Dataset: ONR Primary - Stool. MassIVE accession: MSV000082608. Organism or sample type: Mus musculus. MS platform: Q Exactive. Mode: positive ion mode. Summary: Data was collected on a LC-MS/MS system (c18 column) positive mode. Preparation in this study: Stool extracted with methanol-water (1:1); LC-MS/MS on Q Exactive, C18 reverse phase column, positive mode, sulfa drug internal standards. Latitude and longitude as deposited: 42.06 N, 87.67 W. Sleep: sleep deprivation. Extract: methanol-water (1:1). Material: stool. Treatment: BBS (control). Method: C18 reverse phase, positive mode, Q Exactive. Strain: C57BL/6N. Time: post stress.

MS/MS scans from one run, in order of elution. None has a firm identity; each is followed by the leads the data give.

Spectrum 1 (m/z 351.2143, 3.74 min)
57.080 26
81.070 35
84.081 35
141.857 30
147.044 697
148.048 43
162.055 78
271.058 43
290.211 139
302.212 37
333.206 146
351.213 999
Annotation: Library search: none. No formula scored well. Small ions: 84.081 C5H10N+, 81.070 C6H9+.

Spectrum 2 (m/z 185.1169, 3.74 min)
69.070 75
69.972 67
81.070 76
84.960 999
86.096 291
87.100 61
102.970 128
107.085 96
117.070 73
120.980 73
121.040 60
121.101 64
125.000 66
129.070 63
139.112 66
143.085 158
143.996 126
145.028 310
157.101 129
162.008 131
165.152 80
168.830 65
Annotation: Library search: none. No formula scored well. Small ions: 139.112 C9H15O+, 121.101 C9H13+, 107.085 C8H11+, 81.070 C6H9+, 69.070 C5H9+.

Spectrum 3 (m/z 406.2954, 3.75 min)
81.070 153 C6H9+
93.070 154 C7H9+
95.085 133 C7H11+
107.085 142 C8H11+
149.018 155
406.299 999 C24H40NO4+ precursor
Annotation: Tentative composition C24H40NO4+.

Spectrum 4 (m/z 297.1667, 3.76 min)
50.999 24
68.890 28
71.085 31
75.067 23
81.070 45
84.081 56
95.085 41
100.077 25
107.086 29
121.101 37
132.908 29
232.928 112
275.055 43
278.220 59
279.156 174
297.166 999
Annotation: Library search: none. No formula scored well. Precursor loses H2O to 279.156. Small ions: 121.101 C9H13+, 107.086 C8H11+, 95.085 C7H11+, 84.081 C5H10N+, 81.070 C6H9+, 71.085 C5H11+.

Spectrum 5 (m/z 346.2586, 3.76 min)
57.070 34
60.045 999 C2H6NO+
99.080 53 C6H11O+
109.101 45 C8H13+
139.111 39
142.122 97 C8H16NO+
155.106 62 C9H15O2+ (loss of C9H21NO3)
160.133 66 C8H18NO2+ (loss of C10H18O3)
173.117 147 C9H17O3+ (loss of C9H19NO2)
196.132 62
211.132 62
214.143 37
232.154 58 C11H22NO4+ (loss of C7H14O)
346.259 118 C18H36NO5+ precursor
Annotation: Tentative composition C18H36NO5+. This scan alone may not settle the call.

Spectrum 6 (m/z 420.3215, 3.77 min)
84.081 118 C5H10N+
95.086 71 C7H11+
107.086 93 C8H11+
116.070 77 C5H10NO2+
163.895 64
330.332 72
420.322 999 C24H42N3O3+ precursor
Annotation: Tentative composition C24H42N3O3+. This scan alone may not settle the call.

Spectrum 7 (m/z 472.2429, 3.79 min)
124.075 41 C7H10NO+
168.065 79 C8H10NO3+
180.102 999 C10H14NO2+
181.105 33
189.128 30
303.169 263 C17H23N2O3+ (loss of C8H11NO3)
346.148 32
347.159 293 C18H23N2O5+ (loss of C7H11NO)
Annotation: Tentative composition C25H34N3O6+. Another ion of the same compound would help confirm this.

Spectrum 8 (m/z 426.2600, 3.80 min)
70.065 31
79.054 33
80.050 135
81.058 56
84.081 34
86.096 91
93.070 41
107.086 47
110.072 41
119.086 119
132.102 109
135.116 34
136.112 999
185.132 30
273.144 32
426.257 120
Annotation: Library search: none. Ranked ion formulas (unconfirmed): C21H36N3O6+ (score 0.13, explains 94%). Small ions: 136.112 C9H14N+, 132.102 C6H14NO2+, 119.086 C9H11+, 86.096 C5H12N+, 80.050 C5H6N+.
